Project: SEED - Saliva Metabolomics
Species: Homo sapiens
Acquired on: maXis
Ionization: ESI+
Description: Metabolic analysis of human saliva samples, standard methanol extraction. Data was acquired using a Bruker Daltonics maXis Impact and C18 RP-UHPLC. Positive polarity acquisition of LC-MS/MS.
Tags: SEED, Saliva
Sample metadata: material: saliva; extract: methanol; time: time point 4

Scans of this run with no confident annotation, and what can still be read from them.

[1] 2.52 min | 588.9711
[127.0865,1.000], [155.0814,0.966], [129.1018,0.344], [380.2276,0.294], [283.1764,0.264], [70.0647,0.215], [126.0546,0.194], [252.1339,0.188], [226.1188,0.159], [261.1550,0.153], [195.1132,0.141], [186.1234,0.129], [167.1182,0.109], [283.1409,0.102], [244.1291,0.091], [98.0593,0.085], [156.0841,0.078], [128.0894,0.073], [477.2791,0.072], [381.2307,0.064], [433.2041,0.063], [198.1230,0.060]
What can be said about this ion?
Low-mass fragments fit 167.1182 C9H15N2O+, 70.0647 C4H8N+.

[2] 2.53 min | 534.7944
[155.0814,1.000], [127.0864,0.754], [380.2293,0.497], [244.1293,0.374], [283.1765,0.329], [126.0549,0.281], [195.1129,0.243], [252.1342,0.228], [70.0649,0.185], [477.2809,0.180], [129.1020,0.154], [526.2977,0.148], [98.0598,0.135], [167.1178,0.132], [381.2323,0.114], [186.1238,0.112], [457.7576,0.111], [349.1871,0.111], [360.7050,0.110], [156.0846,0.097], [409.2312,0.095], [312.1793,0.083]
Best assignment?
Low-mass fragments fit 70.0649 C4H8N+.

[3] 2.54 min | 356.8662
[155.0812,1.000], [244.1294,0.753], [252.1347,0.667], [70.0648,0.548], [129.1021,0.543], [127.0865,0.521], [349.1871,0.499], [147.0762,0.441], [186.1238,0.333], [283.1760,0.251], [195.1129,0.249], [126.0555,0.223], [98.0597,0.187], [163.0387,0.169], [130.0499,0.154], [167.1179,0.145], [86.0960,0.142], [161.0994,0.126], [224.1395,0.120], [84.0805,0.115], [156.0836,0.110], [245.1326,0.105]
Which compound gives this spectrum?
Low-mass fragments fit 147.0762 C5H11N2O3+, 130.0499 C5H8NO3+, 126.0555 C6H8NO2+, 86.0960 C5H12N+, 84.0805 C5H10N+, 70.0648 C4H8N+.

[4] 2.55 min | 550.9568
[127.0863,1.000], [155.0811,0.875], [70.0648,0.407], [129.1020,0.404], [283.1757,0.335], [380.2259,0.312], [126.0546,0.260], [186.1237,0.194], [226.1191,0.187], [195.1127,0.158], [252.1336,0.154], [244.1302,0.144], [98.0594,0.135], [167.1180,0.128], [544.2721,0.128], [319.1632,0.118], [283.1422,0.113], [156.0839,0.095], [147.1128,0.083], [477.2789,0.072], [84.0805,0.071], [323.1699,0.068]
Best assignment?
Low-mass fragments fit 147.1128 C6H15N2O2+, 84.0805 C5H10N+, 70.0648 C4H8N+.

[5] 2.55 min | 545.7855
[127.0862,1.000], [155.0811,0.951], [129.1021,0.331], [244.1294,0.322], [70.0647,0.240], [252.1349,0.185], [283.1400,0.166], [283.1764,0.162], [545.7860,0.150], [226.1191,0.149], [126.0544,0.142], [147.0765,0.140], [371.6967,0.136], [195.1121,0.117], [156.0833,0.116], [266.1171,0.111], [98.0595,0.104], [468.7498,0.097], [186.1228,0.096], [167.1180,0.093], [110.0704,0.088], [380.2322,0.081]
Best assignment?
Low-mass fragments fit 147.0765 C5H11N2O3+, 110.0704 C5H8N3+, 70.0647 C4H8N+.

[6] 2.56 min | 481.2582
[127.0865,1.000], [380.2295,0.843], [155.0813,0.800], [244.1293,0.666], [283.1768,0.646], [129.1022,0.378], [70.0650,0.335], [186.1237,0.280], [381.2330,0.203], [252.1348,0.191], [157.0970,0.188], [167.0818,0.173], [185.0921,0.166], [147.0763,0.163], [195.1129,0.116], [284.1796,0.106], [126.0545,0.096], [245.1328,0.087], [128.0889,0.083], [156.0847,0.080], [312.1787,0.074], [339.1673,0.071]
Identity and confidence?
Low-mass fragments fit 147.0763 C5H11N2O3+, 70.0650 C4H8N+.

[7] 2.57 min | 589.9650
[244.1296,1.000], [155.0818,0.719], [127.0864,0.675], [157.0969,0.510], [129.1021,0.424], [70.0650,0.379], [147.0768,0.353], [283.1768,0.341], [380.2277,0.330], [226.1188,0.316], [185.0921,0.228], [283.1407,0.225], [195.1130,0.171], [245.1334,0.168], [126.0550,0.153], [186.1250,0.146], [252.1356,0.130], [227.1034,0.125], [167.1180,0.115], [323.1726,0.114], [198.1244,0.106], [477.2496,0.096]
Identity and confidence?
Low-mass fragments fit 70.0650 C4H8N+.

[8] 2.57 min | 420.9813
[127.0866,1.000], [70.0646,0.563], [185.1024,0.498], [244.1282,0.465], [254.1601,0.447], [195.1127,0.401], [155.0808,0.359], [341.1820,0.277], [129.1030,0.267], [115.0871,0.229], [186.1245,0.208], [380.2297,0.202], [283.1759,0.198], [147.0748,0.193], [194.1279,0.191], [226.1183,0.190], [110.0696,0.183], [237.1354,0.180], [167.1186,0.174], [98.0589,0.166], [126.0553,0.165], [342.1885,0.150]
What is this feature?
Low-mass fragments fit 167.1186 C9H15N2O+, 129.1030 C6H13N2O+, 126.0553 C6H8NO2+, 115.0871 C5H11N2O+, 70.0646 C4H8N+.

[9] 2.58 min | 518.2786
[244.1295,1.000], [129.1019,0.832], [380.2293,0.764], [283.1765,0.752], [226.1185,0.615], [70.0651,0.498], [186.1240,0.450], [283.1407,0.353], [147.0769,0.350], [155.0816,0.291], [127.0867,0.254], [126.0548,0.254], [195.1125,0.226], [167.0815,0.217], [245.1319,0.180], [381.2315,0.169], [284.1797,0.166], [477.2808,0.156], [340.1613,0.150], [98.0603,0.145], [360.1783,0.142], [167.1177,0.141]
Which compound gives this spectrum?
Low-mass fragments fit 98.0603 C5H8NO+, 70.0651 C4H8N+.

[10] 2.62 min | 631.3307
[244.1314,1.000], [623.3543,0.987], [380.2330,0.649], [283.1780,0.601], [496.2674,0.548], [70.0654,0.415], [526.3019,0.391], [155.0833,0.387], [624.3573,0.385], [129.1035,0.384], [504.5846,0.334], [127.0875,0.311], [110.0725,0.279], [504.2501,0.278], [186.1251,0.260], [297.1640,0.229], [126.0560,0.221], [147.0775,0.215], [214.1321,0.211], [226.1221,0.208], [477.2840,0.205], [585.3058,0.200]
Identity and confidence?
Low-mass fragments fit 127.0875 C6H11N2O+, 70.0654 C4H8N+.

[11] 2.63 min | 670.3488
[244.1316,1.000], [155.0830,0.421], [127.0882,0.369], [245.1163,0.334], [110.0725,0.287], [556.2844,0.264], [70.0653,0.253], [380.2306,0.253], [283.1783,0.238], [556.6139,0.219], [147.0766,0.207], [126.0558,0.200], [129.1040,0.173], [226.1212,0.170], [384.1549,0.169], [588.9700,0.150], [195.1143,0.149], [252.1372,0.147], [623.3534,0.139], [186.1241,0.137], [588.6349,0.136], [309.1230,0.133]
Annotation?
Low-mass fragments fit 147.0766 C5H11N2O3+, 126.0558 C6H8NO2+, 70.0653 C4H8N+.

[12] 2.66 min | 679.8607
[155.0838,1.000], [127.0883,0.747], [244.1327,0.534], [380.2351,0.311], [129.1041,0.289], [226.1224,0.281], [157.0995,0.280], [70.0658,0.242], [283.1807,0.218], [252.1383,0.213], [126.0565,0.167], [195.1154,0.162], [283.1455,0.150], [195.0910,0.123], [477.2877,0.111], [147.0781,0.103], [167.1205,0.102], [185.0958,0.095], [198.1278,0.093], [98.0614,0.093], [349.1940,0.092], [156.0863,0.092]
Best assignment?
Low-mass fragments fit 70.0658 C4H8N+.

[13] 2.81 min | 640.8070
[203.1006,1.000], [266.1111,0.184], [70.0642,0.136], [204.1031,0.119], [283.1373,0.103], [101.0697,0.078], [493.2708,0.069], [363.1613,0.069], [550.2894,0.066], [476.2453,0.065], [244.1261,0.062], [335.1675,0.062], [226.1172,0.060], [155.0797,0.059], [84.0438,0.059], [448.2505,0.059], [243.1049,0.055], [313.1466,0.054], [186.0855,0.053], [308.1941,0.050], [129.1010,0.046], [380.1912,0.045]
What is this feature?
Low-mass fragments fit 84.0438 C4H6NO+, 70.0642 C4H8N+.

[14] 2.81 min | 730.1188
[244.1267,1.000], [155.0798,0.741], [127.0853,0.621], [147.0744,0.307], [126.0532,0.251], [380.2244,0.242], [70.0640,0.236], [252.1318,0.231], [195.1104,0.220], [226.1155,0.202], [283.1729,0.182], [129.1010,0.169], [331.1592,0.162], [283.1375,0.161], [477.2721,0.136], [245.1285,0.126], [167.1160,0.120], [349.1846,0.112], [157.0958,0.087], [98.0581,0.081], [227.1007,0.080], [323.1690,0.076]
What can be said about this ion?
Unknown.

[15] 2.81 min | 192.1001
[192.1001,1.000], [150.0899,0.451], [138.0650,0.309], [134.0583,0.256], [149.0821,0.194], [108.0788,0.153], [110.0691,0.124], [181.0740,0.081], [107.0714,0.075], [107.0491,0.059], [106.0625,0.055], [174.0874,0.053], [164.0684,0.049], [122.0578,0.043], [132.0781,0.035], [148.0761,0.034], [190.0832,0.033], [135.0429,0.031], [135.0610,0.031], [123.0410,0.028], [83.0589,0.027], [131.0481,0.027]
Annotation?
Precursor loses C2H4 to 164.0684, C2H2O to 150.0899.

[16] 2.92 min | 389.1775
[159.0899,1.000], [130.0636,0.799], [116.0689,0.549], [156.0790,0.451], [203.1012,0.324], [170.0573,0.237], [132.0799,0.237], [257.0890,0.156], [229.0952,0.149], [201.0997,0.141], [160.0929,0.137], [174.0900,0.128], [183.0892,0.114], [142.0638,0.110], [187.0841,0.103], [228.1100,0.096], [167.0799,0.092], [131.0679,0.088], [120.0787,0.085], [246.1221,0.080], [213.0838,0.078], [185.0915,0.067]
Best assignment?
Low-mass fragments fit 132.0799 C9H10N+.

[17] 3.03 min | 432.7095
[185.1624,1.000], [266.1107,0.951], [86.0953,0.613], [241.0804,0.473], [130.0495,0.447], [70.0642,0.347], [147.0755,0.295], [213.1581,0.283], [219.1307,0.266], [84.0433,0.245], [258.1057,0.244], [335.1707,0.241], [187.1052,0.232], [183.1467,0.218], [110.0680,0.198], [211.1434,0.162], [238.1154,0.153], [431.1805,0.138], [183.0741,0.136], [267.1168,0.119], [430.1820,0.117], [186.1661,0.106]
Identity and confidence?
Low-mass fragments fit 147.0755 C5H11N2O3+, 130.0495 C5H8NO3+.

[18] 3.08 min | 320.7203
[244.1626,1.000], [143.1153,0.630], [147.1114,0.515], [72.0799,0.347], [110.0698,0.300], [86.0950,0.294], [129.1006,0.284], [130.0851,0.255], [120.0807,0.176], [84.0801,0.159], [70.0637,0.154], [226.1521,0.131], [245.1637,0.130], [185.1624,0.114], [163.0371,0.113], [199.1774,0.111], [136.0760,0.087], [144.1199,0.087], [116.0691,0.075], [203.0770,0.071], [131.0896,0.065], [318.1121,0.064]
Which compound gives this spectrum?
Low-mass fragments fit 120.0807 C8H10N+, 84.0801 C5H10N+, 72.0799 C4H10N+.

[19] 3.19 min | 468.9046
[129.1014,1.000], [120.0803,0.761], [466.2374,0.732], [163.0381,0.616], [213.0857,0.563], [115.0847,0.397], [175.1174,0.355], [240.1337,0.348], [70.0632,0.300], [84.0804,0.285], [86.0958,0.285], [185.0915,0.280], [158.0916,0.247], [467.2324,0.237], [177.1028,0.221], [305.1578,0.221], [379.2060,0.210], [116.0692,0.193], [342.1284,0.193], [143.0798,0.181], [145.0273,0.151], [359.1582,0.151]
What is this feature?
Low-mass fragments fit 158.0916 C6H12N3O2+, 120.0803 C8H10N+, 86.0958 C5H12N+, 84.0804 C5H10N+.

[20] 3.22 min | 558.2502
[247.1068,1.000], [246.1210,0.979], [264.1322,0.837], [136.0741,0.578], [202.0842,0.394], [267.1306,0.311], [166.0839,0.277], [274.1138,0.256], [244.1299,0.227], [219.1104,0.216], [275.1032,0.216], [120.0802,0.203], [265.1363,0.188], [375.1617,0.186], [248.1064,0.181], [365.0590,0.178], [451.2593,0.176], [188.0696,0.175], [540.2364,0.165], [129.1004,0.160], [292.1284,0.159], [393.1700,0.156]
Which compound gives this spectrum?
Low-mass fragments fit 120.0802 C8H10N+.

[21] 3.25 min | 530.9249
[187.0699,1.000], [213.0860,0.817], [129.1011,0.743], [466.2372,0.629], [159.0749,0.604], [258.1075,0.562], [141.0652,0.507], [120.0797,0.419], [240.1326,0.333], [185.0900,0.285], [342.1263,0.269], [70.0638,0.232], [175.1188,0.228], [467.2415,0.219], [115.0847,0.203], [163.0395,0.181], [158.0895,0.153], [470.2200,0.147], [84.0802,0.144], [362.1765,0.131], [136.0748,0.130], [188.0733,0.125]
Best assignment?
Low-mass fragments fit 141.0652 C6H9N2O2+, 84.0802 C5H10N+.

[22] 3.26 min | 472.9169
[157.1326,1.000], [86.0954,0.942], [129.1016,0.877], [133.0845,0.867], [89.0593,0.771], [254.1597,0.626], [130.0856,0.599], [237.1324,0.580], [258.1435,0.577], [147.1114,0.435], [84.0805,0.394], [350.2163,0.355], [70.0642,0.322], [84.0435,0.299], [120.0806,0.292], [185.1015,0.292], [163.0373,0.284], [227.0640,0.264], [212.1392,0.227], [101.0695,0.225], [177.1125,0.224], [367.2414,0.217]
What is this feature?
Low-mass fragments fit 120.0806 C8H10N+, 89.0593 C4H9O2+, 84.0805 C5H10N+, 84.0435 C4H6NO+, 70.0642 C4H8N+.
